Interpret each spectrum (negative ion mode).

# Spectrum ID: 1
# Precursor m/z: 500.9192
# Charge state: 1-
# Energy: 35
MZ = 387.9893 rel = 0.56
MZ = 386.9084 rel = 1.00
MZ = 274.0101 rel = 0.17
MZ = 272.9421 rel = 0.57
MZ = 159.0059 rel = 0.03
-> Reads as inorganic or metal-containing ion. This scan alone may not settle the call. (p = 0.78). tR 10.1 min.

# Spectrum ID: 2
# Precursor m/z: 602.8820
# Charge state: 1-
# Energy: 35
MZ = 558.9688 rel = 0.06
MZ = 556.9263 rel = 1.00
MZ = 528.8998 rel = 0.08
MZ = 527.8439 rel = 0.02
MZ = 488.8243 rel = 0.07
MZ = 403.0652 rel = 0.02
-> Reads as inorganic or metal-containing ion. (p = 0.65). tR 10.1 min.

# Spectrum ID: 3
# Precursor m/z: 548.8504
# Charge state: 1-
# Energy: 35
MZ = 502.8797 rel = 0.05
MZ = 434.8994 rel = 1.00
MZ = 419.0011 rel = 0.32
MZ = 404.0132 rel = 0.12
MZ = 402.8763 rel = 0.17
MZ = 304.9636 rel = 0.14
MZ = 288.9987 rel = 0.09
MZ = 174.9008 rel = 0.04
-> Reads as inorganic or metal-containing ion. (p = 0.65). tR 10.2 min.

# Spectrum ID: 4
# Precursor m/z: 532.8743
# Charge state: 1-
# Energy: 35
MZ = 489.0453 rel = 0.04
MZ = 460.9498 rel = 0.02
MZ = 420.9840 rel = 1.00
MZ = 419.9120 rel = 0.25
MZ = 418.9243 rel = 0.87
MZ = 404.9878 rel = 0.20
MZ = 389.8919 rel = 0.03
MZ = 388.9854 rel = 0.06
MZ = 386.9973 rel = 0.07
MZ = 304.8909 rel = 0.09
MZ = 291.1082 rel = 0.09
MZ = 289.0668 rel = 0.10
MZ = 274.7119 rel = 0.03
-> Reads as inorganic or metal-containing ion. (p = 0.65). tR 10.2 min.

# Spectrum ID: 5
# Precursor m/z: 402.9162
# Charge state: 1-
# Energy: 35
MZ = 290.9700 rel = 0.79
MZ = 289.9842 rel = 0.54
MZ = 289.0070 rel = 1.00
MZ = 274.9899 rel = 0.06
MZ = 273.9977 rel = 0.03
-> Reads as inorganic or metal-containing ion. This scan alone may not settle the call. (p = 0.78). tR 10.2 min.

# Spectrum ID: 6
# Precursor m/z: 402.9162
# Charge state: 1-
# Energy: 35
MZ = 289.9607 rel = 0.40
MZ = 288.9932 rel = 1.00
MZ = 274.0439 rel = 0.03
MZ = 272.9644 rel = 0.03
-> Reads as inorganic or metal-containing ion. This scan alone may not settle the call. (p = 0.78). tR 10.2 min.

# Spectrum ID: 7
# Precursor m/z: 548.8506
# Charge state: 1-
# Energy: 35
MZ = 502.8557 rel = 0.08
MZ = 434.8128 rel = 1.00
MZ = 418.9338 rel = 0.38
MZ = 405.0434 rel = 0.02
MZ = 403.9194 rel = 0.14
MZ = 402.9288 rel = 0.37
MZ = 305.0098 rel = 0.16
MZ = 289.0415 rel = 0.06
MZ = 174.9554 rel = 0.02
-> Reads as inorganic or metal-containing ion. (p = 0.65). tR 10.2 min.

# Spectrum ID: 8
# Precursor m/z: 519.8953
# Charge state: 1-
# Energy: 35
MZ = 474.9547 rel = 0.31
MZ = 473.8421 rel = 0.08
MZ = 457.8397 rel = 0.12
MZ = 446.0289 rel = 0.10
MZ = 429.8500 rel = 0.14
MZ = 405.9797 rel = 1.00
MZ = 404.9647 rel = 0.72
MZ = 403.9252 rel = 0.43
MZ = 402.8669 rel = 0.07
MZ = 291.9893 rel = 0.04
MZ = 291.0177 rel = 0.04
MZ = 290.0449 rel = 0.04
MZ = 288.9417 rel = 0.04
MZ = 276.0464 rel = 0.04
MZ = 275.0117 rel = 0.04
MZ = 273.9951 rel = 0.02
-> Reads as inorganic or metal-containing ion. (p = 0.65) The spectrum may be mixed. tR 10.2 min.

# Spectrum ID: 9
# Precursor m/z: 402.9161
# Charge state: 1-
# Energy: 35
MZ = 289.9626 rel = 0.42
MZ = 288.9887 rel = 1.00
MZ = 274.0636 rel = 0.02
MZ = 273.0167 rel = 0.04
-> Reads as inorganic or metal-containing ion. This scan alone may not settle the call. (p = 0.78). tR 10.2 min.

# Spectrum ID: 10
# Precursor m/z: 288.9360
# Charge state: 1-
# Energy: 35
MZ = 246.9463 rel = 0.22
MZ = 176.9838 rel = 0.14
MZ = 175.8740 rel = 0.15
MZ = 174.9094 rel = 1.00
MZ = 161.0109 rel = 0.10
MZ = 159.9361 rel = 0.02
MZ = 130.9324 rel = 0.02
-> Reads as inorganic or metal-containing ion. (p = 0.65). tR 10.3 min.

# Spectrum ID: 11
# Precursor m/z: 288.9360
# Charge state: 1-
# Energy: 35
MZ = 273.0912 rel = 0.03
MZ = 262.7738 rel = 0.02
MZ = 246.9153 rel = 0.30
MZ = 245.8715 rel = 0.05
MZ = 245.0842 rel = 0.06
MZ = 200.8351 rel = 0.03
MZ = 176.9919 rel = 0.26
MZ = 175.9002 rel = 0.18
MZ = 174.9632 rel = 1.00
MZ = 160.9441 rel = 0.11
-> Reads as inorganic or metal-containing ion. This scan alone may not settle the call. (p = 0.78). tR 10.3 min.

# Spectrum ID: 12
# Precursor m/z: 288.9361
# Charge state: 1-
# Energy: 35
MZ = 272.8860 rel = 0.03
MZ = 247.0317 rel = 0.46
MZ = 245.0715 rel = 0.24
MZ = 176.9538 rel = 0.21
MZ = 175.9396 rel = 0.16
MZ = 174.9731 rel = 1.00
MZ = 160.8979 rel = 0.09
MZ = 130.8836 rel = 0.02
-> Reads as inorganic or metal-containing ion. (p = 0.65). tR 10.3 min.

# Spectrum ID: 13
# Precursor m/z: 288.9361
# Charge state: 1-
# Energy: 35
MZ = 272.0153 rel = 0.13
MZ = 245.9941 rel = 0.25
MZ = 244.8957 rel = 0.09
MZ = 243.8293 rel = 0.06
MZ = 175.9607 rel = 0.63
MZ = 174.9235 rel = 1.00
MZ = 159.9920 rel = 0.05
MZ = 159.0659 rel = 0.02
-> Reads as inorganic or metal-containing ion. (p = 0.65). tR 10.4 min.

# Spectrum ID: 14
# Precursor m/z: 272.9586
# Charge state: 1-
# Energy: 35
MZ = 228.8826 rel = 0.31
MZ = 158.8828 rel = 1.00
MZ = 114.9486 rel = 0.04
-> Reads as inorganic or metal-containing ion. (p = 0.65). tR 10.4 min.

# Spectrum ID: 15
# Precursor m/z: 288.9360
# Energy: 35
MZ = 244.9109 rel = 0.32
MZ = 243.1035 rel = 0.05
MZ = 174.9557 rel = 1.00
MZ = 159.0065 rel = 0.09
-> Reads as inorganic or metal-containing ion. (p = 0.65). tR 10.4 min.

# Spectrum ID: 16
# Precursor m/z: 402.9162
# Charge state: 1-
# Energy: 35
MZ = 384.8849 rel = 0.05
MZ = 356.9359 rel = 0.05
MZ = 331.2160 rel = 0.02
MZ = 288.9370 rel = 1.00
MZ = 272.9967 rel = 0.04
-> Reads as inorganic or metal-containing ion. (p = 0.65). tR 10.4 min.

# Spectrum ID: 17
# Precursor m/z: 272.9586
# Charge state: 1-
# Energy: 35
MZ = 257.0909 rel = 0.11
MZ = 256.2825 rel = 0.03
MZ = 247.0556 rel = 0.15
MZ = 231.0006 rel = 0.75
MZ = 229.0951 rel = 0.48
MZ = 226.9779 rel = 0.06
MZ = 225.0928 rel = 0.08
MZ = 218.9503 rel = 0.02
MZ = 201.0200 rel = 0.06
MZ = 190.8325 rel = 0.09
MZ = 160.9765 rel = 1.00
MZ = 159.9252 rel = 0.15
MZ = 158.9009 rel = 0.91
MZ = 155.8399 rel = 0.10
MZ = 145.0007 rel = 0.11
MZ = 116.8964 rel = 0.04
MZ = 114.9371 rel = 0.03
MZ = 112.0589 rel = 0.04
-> Reads as inorganic or metal-containing ion. This scan alone may not settle the call. (p = 0.78). tR 10.5 min.

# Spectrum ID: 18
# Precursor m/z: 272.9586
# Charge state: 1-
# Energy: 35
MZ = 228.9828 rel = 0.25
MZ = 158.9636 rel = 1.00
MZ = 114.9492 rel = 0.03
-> Reads as inorganic or metal-containing ion. (p = 0.65). tR 10.5 min.

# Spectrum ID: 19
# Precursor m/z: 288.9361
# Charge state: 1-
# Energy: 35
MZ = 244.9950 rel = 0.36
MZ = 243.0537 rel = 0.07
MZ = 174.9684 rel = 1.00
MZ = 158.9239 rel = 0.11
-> Reads as inorganic or metal-containing ion. This scan alone may not settle the call. (p = 0.78). tR 10.5 min.

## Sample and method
Listed for the study as a whole: Petroselinum crispum, blank sample
Mass spectrometer: LTQ-FT (Thermo Fisher Scientific)
Sample metadata: organism: Petroselinum crispum; treatment: cultivation shelf grown, 34S labeled; cultivar: Paramount; tissue: shoot
Title: LC-MS analysis of parsley
